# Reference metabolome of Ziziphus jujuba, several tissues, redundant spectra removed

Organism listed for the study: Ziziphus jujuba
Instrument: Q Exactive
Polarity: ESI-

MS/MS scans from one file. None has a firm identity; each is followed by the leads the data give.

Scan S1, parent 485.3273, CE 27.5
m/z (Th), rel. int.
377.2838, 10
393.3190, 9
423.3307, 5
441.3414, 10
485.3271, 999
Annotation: Composition C30H45O5-; not identified further.

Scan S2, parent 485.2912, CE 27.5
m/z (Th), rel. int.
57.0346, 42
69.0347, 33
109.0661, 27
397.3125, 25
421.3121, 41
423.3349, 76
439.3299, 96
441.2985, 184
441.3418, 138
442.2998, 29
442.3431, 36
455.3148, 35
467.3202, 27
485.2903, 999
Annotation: Fragments with one fitting formula: 109.0661 C7H9O-, 69.0347 C4H5O-, 57.0346 C3H5O-. Formula: undetermined. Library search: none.

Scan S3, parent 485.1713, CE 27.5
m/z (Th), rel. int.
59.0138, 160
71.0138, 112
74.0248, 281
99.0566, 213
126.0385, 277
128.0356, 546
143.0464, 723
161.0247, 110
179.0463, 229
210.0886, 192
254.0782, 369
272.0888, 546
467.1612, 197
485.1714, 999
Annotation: Neutral losses: H2O to 467.1612. Fragments with one fitting formula: 143.0464 C5H7N2O3-, 128.0356 C5H6NO3-, 99.0566 C4H7N2O-, 74.0248 C2H4NO2-, 71.0138 C3H3O2-, 59.0138 C2H3O2-. Possible markers: 74.0248 (glycinate). Candidate ion formulas, none certain: C20H29N4O8S- (100% of fragment height). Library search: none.

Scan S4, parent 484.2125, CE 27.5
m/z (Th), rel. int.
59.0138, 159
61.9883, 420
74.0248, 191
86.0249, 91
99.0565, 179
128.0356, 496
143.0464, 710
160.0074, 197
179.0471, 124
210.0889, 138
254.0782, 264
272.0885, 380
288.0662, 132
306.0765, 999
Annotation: Ion formula probably C22H34N3O7S-. Likely class: Carboxylic acids and derivatives.
Peaks: 306.0765 = C10H16N3O6S- | 288.0662 = C10H14N3O5S- | 272.0885 = C10H14N3O6- | 254.0782 = C10H12N3O5- | 210.0889 = C9H12N3O3- | 179.0471 = C8H7N2O3- | 160.0074 = C5H6NO3S- | 143.0464 = C5H7N2O3- | 128.0356 = C5H6NO3- | 99.0565 = C4H7N2O- | 86.0249 = C3H4NO2- | 74.0248 = C2H4NO2- | 59.0138 = C2H3O2-

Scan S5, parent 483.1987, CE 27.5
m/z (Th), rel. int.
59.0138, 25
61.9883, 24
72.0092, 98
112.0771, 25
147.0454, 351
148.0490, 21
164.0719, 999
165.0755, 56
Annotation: Fragments with one fitting formula: 72.0092 C2H2NO2-. Candidate ion formulas, none certain: C22H31N2O10- (94% of fragment height). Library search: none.

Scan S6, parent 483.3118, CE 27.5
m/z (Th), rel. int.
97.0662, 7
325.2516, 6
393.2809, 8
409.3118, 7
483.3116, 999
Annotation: Ion formula probably C30H43O5-.
Peaks: 483.3116 = C30H43O5- precursor | 409.3118 = C28H41O2- (C2H2O3 lost) | 393.2809 = C27H37O2- (C3H6O3 lost) | 97.0662 = C6H9O-

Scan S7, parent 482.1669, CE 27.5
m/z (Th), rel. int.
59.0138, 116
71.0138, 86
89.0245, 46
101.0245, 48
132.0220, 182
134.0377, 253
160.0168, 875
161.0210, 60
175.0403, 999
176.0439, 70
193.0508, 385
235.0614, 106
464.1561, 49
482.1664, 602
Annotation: Ion formula probably C22H28NO11-.
Peaks: 482.1664 = C22H28NO11- precursor | 464.1561 = C22H26NO10- (H2O lost) | 235.0614 = C12H11O5- | 193.0508 = C10H9O4- | 175.0403 = C10H7O3- | 134.0377 = C8H6O2-• | 101.0245 = C4H5O3- | 89.0245 = C3H5O3- | 71.0138 = C3H3O2- | 59.0138 = C2H3O2-

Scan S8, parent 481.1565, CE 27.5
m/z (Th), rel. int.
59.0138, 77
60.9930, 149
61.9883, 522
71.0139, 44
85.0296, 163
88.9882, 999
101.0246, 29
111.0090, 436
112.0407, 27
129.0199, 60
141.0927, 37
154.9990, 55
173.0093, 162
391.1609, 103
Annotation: Ion formula probably C19H29O14-.
Peaks: 391.1609 = C17H27O10- (C2H2O4 lost) | 173.0093 = C6H5O6- | 129.0199 = C5H5O4- | 111.0090 = C5H3O3- | 88.9882 = C2HO4- | 85.0296 = C4H5O2- | 71.0139 = C3H3O2- | 60.9930 = CHO3- | 59.0138 = C2H3O2-

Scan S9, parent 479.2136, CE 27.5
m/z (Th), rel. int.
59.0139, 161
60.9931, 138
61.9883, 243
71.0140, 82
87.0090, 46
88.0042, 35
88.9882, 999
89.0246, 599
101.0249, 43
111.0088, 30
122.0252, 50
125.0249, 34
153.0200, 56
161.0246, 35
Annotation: Ion formula probably C21H35O12-.
Peaks: 153.0200 = C7H5O4- | 101.0249 = C4H5O3- | 89.0246 = C3H5O3- | 88.9882 = C2HO4- | 87.0090 = C3H3O3- | 71.0140 = C3H3O2- | 60.9931 = CHO3- | 59.0139 = C2H3O2-

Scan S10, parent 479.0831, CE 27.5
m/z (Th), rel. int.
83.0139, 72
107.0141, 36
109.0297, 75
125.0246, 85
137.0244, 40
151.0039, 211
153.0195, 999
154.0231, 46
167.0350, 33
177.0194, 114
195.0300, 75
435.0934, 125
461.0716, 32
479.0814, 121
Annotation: C21H19O13-; most likely C21H20O13 as [M-H]-. No structure assigned.
Peaks: 479.0814 = C21H19O13- precursor | 435.0934 = C20H19O11- (CO2 lost) | 195.0300 = C9H7O5- | 177.0194 = C9H5O4- | 153.0195 = C7H5O4- | 137.0244 = C7H5O3- | 125.0246 = C6H5O3- | 109.0297 = C6H5O2- | 83.0139 = C4H3O2-

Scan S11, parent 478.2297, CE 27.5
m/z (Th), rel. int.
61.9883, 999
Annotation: Candidate ion formulas, none certain: C21H36NO11- (93% of fragment height). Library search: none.

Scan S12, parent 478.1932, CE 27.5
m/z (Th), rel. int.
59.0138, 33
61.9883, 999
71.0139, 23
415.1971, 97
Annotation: Candidate ion formulas, none certain: C20H32NO12- (94% of fragment height). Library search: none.

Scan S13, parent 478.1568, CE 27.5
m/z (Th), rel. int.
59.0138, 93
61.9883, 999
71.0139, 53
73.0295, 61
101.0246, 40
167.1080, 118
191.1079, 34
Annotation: Candidate ion formulas, none certain: C19H28NO13- (94% of fragment height); C20H32NO8S2- (97% of fragment height). If C19H28NO13-: assigned ions: 167.1080 C10H15O2-, 101.0246 C4H5O3-, 73.0295 C3H5O2-, 71.0139 C3H3O2-, 59.0138 C2H3O2-. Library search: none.

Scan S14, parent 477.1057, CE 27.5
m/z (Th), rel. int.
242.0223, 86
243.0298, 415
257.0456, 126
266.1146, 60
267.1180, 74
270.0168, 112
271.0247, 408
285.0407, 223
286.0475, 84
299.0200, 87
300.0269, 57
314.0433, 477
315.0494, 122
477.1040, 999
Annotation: Formula: undetermined. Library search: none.

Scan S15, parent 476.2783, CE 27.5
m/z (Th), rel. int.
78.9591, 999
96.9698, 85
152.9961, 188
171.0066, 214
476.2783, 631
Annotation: [M-H]- of C23H44NO7P; probably GP-NAE 18:2, CCCCCC=CCC=CCCCCCCCC(=O)NCCOP(=O)(O)OCC(O)CO or a near isomer. Likely class: Glycerophospholipids.
Peaks: 476.2783 = C23H43NO7P- precursor | 171.0066 = C3H8O6P- | 152.9961 = C3H6O5P- | 96.9698 = H2O4P- | 78.9591 = O3P-
Structure candidates for C23H44NO7P [M-H]-, most likely first: GP-NAE 18:2, CCCCCC=CCC=CCCCCCCCC(=O)NCCOP(=O)(O)OCC(O)CO 78% | none of these 22%

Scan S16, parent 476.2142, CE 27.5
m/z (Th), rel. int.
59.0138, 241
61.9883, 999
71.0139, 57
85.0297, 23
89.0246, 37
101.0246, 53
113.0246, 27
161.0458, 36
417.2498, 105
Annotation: Fragments with one fitting formula: 101.0246 C4H5O3-, 71.0139 C3H3O2-, 59.0138 C2H3O2-. Candidate ion formulas, none certain: C21H34NO11- (87% of fragment height). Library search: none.

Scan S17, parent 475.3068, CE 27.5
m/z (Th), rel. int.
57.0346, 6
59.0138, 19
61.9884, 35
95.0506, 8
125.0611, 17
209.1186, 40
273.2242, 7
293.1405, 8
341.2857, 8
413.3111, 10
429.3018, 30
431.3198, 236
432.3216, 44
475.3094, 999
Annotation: Neutral losses: CH2O2 to 429.3018. Fragments with one fitting formula: 125.0611 C7H9O2-, 59.0138 C2H3O2-. Candidate ion formulas, none certain: C29H39N4O2- (58% of fragment height). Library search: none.

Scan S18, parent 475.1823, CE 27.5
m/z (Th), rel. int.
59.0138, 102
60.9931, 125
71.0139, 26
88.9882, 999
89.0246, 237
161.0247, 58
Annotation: Fragments with one fitting formula: 89.0246 C3H5O3-, 59.0138 C2H3O2-. Possible markers: 89.0246 (lactate). Candidate ion formulas, none certain: C22H27N4O8- (92% of fragment height). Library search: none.

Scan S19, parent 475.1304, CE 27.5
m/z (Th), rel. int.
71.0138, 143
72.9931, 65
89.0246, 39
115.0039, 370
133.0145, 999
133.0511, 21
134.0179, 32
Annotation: Ion formula probably C16H27O16-.
Peaks: 133.0145 = C4H5O5- | 115.0039 = C4H3O4- | 72.9931 = C2HO3- | 71.0138 = C3H3O2-

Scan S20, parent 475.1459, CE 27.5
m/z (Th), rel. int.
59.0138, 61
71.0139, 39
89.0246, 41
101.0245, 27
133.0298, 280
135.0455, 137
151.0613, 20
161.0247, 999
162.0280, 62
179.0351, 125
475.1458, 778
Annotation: Tentatively O=C(C=Cc1ccc(O)c(O)c1)OCC1OC(OCC(O)C(O)C(O)CO)C(O)C(O)C1O or a related isomer (C20H28O13, [M-H]-). Likely class: Fatty Acyls.
Peaks: 475.1458 = C20H27O13- precursor | 179.0351 = C9H7O4- | 161.0247 = C9H5O3- | 135.0455 = C8H7O2- | 133.0298 = C8H5O2- | 89.0246 = C3H5O3- | 59.0138 = C2H3O2-
Structure candidates for C20H28O13 [M-H]-, most likely first: O=C(C=Cc1ccc(O)c(O)c1)OCC1OC(OCC(O)C(O)C(O)CO)C(O)C(O)C1O 30% | none of these 70%

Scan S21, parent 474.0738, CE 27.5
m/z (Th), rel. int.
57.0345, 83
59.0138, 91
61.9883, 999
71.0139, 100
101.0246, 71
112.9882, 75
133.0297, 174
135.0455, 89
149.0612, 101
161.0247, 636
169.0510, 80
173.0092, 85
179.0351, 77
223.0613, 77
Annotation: Candidate ion formulas, none certain: C14H20NO17- (97% of fragment height). If C14H20NO17-: fragments: 223.0613 C11H11O5-, 179.0351 C9H7O4-, 173.0092 C6H5O6-, 169.0510 C8H9O4-, 161.0247 C9H5O3-, 149.0612 C9H9O2-, 135.0455 C8H7O2-, 133.0297 C8H5O2-, 112.9882 C4HO4-, 101.0246 C4H5O3-, 71.0139 C3H3O2-, 59.0138 C2H3O2-, 57.0345 C3H5O-. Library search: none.

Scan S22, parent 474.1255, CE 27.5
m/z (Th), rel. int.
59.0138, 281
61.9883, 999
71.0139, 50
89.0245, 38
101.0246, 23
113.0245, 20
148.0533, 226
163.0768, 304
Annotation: Candidate ion formulas, none certain: C19H24NO13- (91% of fragment height). If C19H24NO13-: main product ions: 163.0768 C10H11O2-, 71.0139 C3H3O2-, 59.0138 C2H3O2-. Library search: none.

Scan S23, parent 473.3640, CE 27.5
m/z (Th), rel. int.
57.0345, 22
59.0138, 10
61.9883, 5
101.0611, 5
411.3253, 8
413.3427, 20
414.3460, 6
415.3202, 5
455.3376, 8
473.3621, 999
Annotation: Ion formula probably C30H49O4-.
Peaks: 473.3621 = C30H49O4- precursor | 413.3427 = C28H45O2- (C2H4O2 lost) | 101.0611 = C5H9O2- | 59.0138 = C2H3O2- | 57.0345 = C3H5O-

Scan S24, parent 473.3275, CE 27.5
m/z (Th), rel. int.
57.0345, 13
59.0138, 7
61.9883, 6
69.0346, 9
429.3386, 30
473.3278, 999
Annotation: Neutral losses: CO2 to 429.3386. Candidate ion formulas, none certain: C29H45O5- (86% of fragment height). If C29H45O5-: peaks explained: 429.3386 C28H45O3-, 69.0346 C4H5O-, 59.0138 C2H3O2-, 57.0345 C3H5O-. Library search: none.

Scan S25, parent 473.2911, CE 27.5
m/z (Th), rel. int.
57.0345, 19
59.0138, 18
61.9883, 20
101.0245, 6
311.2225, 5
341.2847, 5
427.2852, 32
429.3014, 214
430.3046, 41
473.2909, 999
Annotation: Ion formula probably C28H41O6-.
Peaks: 473.2909 = C28H41O6- precursor | 429.3014 = C27H41O4- (CO2 lost) | 427.2852 = C27H39O4- (CH2O2 lost) | 59.0138 = C2H3O2- | 57.0345 = C3H5O-

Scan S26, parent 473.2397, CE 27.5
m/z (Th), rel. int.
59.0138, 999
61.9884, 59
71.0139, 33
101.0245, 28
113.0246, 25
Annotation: Ion formula probably C23H37O10-.
Peaks: 59.0138 = C2H3O2-

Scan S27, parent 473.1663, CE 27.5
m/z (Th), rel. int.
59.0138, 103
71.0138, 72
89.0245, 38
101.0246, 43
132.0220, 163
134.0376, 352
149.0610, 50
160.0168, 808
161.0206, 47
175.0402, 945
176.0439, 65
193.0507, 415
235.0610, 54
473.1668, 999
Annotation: Tentatively 6-Feruloylglucose 2,3,4-trihydroxy-3-methylbutylglycoside, COc1cc(C=CC(=O)OCC2OC(OCC(O)C(C)(O)CO)C(O)C(O)C2O)ccc1O or a related isomer (C21H30O12, [M-H]-). Likely class: Fatty Acyls.
Peaks: 473.1668 = C21H29O12- precursor | 235.0610 = C12H11O5- | 193.0507 = C10H9O4- | 175.0402 = C10H7O3- | 149.0610 = C9H9O2- | 134.0376 = C8H6O2-• | 101.0246 = C4H5O3- | 89.0245 = C3H5O3- | 71.0138 = C3H3O2- | 59.0138 = C2H3O2-
Structure candidates for C21H30O12 [M-H]-, most likely first: 6-Feruloylglucose 2,3,4-trihydroxy-3-methylbutylglycoside, COc1cc(C=CC(=O)OCC2OC(OCC(O)C(C)(O)CO)C(O)C(O)C2O)ccc1O 7% | COc1cc(C=CC(=O)OCC2OC(OCC(C)(O)C(O)CO)C(O)C(O)C2O)ccc1O (in silico) 3% | none of these 90%

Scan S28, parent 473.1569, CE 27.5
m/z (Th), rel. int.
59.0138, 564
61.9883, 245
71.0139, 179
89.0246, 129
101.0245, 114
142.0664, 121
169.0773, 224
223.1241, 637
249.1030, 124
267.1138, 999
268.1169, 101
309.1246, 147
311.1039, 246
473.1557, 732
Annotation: Fragments with one fitting formula: 142.0664 C10H8N-, 101.0245 C4H5O3-, 89.0246 C3H5O3-, 71.0139 C3H3O2-, 59.0138 C2H3O2-. Candidate ion formulas, none certain: C24H29N2O4S2- (97% of fragment height); C23H25N2O9- (100% of fragment height). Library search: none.

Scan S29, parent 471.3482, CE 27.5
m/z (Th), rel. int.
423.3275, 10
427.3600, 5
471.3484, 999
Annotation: Ion formula probably C30H47O4-.
Peaks: 471.3484 = C30H47O4- precursor | 427.3600 = C29H47O2- (CO2 lost) | 423.3275 = C29H43O2- (CH4O2 lost)
